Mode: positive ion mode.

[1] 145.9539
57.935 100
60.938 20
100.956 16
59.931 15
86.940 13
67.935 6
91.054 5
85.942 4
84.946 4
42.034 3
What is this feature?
Reads as inorganic or metal-containing ion.

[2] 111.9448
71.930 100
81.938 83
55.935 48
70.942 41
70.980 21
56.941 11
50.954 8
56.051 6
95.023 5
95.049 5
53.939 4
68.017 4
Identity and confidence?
Reads as inorganic or metal-containing ion.

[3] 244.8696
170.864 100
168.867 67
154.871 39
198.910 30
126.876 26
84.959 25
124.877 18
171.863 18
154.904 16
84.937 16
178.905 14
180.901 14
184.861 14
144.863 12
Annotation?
Reads as inorganic or metal-containing ion.

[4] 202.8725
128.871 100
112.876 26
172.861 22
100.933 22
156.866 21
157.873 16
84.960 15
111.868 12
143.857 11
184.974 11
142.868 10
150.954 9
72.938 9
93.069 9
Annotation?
Reads as inorganic or metal-containing ion.

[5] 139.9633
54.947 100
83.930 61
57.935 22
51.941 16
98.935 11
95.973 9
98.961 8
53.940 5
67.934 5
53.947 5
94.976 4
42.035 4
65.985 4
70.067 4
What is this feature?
Reads as inorganic or metal-containing ion.

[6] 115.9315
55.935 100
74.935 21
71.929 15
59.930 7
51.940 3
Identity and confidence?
Reads as inorganic or metal-containing ion.

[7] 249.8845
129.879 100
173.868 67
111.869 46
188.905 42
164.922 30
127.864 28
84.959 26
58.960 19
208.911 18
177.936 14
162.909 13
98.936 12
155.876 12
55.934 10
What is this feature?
Reads as inorganic or metal-containing ion.

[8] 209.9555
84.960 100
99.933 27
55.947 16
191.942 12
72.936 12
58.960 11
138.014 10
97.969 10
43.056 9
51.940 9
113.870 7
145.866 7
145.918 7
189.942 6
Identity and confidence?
Reads as inorganic or metal-containing ion.

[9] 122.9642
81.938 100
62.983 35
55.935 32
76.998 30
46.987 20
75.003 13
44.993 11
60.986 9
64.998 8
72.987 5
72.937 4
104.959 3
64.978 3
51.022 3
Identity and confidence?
Reads as inorganic or metal-containing ion.

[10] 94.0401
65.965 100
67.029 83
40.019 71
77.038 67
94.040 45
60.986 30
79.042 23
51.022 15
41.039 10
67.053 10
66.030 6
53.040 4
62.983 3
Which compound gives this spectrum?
Tentative composition C4H4N3+. The call may need more than this one scan.

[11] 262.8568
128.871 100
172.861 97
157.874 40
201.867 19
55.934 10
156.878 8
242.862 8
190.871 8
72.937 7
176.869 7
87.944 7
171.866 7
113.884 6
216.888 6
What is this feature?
Reads as inorganic or metal-containing ion.

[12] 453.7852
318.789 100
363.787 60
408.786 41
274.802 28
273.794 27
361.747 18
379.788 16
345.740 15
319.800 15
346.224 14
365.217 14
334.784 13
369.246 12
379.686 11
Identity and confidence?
Reads as inorganic or metal-containing ion.

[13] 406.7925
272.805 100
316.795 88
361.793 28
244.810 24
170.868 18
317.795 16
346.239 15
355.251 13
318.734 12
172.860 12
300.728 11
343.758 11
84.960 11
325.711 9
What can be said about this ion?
Reads as inorganic or metal-containing ion.

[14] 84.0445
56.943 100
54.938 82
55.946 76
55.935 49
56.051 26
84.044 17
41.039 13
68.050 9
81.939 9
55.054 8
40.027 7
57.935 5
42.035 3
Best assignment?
Tentative composition C4H6NO+. The call may need more than this one scan. Some main peaks are unassigned, so the spectrum may be mixed.

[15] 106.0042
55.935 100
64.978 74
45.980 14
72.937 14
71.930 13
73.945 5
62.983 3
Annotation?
Reads as inorganic or metal-containing ion.

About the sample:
Organism: Homo sapiens
Mass spectrometer: 6545 Q-TOF LC/MS
Study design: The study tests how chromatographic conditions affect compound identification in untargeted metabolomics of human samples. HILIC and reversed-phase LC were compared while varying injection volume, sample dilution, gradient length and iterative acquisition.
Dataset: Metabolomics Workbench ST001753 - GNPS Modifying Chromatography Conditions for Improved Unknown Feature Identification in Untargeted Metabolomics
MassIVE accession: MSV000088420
